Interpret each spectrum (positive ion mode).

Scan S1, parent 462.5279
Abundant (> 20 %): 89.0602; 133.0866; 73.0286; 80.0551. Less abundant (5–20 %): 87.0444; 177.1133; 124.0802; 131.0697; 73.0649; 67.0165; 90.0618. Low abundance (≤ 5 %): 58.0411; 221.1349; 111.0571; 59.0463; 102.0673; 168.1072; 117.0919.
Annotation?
No confident match or formula. Observed at 12.8 min.

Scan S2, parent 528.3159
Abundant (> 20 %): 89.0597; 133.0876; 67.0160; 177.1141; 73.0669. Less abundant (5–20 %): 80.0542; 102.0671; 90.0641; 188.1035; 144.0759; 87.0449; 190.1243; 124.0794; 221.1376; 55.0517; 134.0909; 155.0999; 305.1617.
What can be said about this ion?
Unassigned. Observed at 12.5 min.

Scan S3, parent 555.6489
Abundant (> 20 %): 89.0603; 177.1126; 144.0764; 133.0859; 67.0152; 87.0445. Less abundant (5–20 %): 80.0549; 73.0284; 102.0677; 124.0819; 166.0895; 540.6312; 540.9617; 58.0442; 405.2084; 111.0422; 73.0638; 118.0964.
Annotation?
Unassigned. Observed at 12.4 min.

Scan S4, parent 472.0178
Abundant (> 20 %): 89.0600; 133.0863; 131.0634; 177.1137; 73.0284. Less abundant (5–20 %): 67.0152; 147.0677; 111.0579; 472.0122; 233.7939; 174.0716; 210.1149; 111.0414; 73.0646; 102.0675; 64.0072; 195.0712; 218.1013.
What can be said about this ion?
Unknown. Observed at 12.7 min.

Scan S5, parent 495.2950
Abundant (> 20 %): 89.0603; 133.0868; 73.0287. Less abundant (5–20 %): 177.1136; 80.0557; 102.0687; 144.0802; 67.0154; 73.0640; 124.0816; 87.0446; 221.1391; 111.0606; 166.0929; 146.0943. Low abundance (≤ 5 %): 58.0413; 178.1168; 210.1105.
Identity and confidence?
Unknown. Observed at 12.8 min.

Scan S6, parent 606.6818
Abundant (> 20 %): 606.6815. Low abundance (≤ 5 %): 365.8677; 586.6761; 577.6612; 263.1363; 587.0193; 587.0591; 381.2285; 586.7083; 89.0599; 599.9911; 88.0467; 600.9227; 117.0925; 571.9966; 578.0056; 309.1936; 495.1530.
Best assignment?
Precursor loses HF to 586.6761. Observed at 12.6 min.

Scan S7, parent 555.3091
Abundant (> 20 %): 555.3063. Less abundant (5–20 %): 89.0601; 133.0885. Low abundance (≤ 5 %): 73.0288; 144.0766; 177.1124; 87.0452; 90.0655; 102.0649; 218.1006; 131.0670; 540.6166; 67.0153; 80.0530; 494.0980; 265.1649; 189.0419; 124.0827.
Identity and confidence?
Unassigned. Observed at 12.4 min.

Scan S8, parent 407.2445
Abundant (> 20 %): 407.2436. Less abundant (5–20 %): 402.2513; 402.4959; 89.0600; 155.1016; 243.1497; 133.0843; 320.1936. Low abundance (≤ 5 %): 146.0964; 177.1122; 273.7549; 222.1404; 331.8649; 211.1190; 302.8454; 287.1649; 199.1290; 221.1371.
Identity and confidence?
No annotation. Observed at 12.4 min.

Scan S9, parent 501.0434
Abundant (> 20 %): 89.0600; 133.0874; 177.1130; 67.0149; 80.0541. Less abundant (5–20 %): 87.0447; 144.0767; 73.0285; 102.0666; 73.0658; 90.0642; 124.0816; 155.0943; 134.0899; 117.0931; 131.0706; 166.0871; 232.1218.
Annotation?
Not annotated. Observed at 12.8 min.

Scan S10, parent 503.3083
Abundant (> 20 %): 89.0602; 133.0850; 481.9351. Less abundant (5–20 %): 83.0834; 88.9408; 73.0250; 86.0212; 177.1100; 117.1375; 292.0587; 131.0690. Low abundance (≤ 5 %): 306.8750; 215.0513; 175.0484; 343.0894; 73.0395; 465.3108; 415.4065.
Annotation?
Ion formula C22H47O12+; adduct and structure open. This scan alone may not settle the call. Observed at 12.5 min.

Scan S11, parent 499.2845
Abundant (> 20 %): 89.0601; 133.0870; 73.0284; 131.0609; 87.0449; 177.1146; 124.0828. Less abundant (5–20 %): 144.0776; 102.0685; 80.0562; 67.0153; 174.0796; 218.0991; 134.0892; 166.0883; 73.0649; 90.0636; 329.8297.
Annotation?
No confident match or formula. Observed at 12.8 min.

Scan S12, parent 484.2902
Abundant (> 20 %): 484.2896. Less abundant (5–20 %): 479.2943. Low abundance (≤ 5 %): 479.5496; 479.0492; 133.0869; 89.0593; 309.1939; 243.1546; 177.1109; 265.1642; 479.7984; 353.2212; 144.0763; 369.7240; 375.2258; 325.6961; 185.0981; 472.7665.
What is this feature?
No annotation. Observed at 12.8 min.

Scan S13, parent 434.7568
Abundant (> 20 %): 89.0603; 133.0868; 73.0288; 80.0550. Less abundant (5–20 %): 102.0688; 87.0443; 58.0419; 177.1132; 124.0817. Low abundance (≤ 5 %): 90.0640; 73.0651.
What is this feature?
No annotation. Observed at 12.5 min.

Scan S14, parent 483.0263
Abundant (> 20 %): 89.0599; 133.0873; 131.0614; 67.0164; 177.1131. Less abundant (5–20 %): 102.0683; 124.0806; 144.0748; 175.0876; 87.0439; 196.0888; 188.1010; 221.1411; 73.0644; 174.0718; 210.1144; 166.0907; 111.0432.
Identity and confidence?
No annotation. Observed at 12.7 min.

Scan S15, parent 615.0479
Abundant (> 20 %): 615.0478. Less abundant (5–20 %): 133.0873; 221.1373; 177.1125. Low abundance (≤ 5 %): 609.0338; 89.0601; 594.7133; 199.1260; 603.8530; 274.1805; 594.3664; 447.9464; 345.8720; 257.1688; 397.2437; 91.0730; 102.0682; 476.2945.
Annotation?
No annotation. Observed at 12.7 min.

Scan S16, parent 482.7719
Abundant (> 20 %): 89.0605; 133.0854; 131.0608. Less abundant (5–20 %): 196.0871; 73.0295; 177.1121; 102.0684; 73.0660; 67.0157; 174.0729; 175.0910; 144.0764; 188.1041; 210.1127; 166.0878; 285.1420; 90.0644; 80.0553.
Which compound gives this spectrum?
No confident match or formula. Observed at 12.7 min.

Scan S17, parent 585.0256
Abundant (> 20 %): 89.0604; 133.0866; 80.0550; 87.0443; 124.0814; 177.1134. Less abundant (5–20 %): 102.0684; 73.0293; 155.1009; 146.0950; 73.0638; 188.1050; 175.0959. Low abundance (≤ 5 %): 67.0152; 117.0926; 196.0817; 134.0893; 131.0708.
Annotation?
No annotation. Observed at 12.6 min.

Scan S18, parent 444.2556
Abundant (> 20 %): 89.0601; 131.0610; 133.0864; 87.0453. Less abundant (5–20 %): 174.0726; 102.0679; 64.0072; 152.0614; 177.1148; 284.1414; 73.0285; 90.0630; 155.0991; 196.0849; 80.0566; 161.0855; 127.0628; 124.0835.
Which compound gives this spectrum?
Unknown. Observed at 12.6 min.

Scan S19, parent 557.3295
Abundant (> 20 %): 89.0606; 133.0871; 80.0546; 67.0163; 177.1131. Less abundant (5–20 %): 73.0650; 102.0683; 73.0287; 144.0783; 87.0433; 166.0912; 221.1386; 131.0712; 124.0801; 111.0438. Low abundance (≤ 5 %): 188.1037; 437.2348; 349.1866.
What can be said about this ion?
No annotation. Observed at 12.4 min.

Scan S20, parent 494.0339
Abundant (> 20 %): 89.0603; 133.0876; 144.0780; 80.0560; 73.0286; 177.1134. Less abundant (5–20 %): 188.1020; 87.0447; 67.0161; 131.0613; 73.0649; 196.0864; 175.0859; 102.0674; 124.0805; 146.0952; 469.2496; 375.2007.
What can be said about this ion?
No annotation. Observed at 12.8 min.

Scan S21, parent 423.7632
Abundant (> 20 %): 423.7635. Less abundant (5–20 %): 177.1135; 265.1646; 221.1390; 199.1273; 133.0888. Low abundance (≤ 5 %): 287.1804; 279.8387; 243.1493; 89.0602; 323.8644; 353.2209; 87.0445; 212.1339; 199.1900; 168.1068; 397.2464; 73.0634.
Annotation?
No annotation. Observed at 12.5 min.

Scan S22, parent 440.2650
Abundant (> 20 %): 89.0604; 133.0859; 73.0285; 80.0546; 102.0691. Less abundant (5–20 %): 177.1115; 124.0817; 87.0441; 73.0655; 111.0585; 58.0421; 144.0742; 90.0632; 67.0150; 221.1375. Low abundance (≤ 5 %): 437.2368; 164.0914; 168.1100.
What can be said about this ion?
Not annotated. Observed at 12.6 min.

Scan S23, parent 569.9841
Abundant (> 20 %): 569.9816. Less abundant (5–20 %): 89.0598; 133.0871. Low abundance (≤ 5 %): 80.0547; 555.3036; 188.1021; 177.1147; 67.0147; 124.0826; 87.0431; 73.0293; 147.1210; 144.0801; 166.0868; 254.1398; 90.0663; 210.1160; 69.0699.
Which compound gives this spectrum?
Not annotated. Observed at 12.4 min.

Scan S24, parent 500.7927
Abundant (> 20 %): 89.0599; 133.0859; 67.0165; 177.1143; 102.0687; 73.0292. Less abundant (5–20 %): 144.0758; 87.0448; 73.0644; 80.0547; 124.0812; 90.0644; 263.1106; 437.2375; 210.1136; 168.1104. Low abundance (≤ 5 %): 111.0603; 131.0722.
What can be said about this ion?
Unassigned. Observed at 12.8 min.

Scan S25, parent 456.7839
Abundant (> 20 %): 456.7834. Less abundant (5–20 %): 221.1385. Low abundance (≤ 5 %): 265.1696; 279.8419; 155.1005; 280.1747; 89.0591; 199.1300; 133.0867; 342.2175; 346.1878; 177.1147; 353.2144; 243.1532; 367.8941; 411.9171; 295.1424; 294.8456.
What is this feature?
Unassigned. Observed at 12.8 min.

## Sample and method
Sample origin: Mus musculus
Instrument: 6545 Q-TOF LC/MS
Latitude and longitude as deposited: 40.00 N, 83.02 W
Treatment: ARDS, LPS
Health: ARDS
Material: bronchoalveolar lavage fluid
Extract: chloroform-methanol-water (1:3:1)
Study: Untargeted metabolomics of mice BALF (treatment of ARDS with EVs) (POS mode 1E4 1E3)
